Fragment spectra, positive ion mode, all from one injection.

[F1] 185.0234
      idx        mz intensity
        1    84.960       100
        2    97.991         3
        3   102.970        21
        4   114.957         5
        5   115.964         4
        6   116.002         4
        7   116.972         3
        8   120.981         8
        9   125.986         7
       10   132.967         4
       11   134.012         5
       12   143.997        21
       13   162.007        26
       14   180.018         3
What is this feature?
Probably not a sample metabolite as such: calcium adduct ion, CaC5H9N2O3+. Confidence 0.93. tR 13.0 min.

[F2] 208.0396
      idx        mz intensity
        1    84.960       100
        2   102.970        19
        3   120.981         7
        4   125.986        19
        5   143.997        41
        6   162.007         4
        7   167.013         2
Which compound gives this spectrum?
Probably not a sample metabolite as such: calcium adduct ion, CaC7H10N3O2+. Confidence 0.80. tR 13.1 min.

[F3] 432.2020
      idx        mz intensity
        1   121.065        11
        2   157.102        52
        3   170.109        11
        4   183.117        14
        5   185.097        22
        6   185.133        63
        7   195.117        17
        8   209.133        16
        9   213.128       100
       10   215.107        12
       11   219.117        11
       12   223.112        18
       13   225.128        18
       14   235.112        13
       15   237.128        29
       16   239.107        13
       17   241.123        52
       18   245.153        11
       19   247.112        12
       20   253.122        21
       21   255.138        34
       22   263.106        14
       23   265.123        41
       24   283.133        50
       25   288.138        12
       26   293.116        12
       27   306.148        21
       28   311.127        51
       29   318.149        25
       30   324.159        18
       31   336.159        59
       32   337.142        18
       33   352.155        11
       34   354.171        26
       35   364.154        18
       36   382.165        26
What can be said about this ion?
Probably not a sample metabolite as such: calcium adduct ion, CaC17H34N3O7+. Confidence 0.72. tR 13.0 min.

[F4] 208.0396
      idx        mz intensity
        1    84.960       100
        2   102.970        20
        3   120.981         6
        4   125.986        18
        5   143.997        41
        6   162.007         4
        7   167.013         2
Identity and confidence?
Probably not a sample metabolite as such: calcium adduct ion, CaC7H10N3O2+. Confidence 0.80. tR 13.0 min.

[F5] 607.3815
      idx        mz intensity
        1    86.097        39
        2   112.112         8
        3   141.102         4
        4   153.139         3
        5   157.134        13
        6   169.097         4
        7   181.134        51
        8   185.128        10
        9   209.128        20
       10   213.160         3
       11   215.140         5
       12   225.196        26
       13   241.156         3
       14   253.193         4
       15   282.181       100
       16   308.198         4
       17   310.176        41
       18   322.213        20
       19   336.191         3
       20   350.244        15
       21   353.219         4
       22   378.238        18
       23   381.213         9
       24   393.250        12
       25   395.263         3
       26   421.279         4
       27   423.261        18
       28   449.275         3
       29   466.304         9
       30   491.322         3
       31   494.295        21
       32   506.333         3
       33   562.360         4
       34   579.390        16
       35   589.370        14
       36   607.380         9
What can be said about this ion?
Tentatively fusahexin, CC(C)CC1NC(=O)C(C)NC(=O)C(CC(C)C)NC(=O)C(CC(C)C)NC(=O)C2CCC3OC(C)C(NC1=O)C(=O)N32 or a related isomer (C30H50N6O7, [M+H]+). Confidence 0.52. tR 13.0 min.
Candidates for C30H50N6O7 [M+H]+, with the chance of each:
- 0.39 fusahexin, CC(C)CC1NC(=O)C(C)NC(=O)C(CC(C)C)NC(=O)C(CC(C)C)NC(=O)C2CCC3OC(C)C(NC1=O)C(=O)N32
- 0.61 not listed
Peak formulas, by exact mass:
- 86.097 C5H12N+
- 112.112 C7H14N+
- 157.134 C8H17N2O+
- 169.097 C8H13N2O2+
- 181.134 C10H17N2O+
- 185.128 C9H17N2O2+
- 209.128 C11H17N2O2+
- 225.196 C13H25N2O+
- 253.193 C14H25N2O2+
- 282.181 C14H24N3O3+
- 308.198 C16H26N3O3+
- 310.176 C15H24N3O4+
- 322.213 C17H28N3O3+
- 350.244 C19H32N3O3+
- 353.219 C17H29N4O4+
- 381.213 C18H29N4O5+
- 393.250 C20H33N4O4+
- 423.261 C21H35N4O5+
- 494.295 C24H40N5O6+
- 589.370 C30H49N6O6+
- 607.380 C30H51N6O7+ (precursor)

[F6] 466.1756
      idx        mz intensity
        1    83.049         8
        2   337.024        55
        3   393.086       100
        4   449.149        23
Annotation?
Tentative composition C19H34NO8P2+. Another ion of the same compound would help confirm this. Confidence 0.54. tR 13.0 min.
Peak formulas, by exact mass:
- 83.049 C5H7O+
- 337.024 C11H15O8P2+
- 393.086 C15H23O8P2+
- 449.149 C19H31O8P2+

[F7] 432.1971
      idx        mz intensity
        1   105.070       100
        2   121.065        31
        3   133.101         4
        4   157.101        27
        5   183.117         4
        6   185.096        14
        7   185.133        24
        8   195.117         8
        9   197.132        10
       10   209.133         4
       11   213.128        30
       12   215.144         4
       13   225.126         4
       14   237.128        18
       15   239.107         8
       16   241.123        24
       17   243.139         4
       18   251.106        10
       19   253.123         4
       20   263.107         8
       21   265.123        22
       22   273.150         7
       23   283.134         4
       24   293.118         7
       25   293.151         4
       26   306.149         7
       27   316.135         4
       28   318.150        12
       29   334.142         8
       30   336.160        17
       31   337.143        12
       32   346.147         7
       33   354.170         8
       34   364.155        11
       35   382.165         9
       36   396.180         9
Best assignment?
Tentative formulas, best first: C27H27FNO3+ (85% of fragment height). By mass alone: 157.101 C12H13+, 121.065 C8H9O+, 105.070 C8H9+. tR 13.1 min.

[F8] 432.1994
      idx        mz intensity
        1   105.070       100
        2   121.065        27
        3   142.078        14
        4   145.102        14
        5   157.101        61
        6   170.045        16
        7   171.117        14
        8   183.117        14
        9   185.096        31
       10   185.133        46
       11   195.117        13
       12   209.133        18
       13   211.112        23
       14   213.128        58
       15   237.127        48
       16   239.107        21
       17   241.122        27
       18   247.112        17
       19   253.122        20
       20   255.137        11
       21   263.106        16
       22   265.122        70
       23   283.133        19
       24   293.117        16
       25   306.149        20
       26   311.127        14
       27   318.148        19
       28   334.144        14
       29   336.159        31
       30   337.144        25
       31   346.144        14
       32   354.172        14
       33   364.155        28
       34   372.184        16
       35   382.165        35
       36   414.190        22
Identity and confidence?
Probably not a sample metabolite as such: calcium adduct ion, CaC17H34N3O7+. A better scan would help confirm this. Confidence 0.57. tR 13.1 min.

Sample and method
Species: Fusarium culmorum
Instrument: Q-Exactive
Preparation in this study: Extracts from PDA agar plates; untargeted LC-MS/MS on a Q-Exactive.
Treatment: monoculture
Medium: PDA agar
Dataset: Fusarium - Serratia Interaction
